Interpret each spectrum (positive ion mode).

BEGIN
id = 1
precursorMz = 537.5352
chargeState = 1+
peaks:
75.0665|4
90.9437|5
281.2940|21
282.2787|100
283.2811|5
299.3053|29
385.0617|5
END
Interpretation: [M+H]+ of C34H68N2O2; a weak lead is N-[2-(hexadecanoylamino)ethyl]hexadecanamide, CCCCCCCCCCCCCCCC(=O)NCCNC(=O)CCCCCCCCCCCCCCC or something close to it. Class: Fatty Acyls. tR 8.8 min.
Assigned peaks: 281.2940: C18H37N2+; 282.2787: C18H36NO+; 299.3053: C18H39N2O+
Possible structures for C34H68N2O2 [M+H]+ (probability): 0.68 N-[2-(hexadecanoylamino)ethyl]hexadecanamide, CCCCCCCCCCCCCCCC(=O)NCCNC(=O)CCCCCCCCCCCCCCC; 0.32 something else

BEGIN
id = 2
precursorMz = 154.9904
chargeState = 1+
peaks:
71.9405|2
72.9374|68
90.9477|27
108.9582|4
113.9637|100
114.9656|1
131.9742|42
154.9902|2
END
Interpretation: Reads as inorganic or metal-containing ion. tR 8.8 min.

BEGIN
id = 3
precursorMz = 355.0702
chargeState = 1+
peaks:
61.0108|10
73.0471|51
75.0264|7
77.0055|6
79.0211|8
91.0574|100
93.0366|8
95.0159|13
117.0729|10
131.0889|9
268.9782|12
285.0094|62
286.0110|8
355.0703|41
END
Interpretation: Reads as siloxane background ion. tR 8.8 min.

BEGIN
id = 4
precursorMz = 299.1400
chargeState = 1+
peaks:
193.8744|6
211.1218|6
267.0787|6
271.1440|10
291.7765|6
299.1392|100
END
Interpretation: Best ion formula, uncertain: C17H19N2O3+. A better scan would help confirm this. tR 8.8 min.

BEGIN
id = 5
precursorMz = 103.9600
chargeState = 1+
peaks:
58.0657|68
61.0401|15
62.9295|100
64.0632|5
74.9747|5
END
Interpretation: Reads as inorganic or metal-containing ion. A better scan would help confirm this. tR 8.8 min.

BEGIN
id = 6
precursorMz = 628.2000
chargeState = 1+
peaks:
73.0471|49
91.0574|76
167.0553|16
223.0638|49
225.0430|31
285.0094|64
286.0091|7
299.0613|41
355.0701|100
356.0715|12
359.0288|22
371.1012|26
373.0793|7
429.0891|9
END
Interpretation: Reads as siloxane background ion. tR 8.8 min.

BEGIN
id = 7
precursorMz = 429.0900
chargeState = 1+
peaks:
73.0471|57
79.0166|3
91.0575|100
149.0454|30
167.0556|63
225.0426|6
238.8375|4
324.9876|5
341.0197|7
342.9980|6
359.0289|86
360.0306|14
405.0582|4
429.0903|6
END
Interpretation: Reads as siloxane background ion. tR 8.8 min.

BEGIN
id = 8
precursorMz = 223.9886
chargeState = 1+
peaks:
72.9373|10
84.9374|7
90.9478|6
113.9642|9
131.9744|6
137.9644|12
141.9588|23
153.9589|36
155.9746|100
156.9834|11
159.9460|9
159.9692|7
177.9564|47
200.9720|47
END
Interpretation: Reads as inorganic or metal-containing ion. tR 8.9 min.

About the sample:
Mass spectrometer: Q Exactive
Run type: blank
Method: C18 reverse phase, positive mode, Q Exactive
Study: ONR Primary - Stool
Accession: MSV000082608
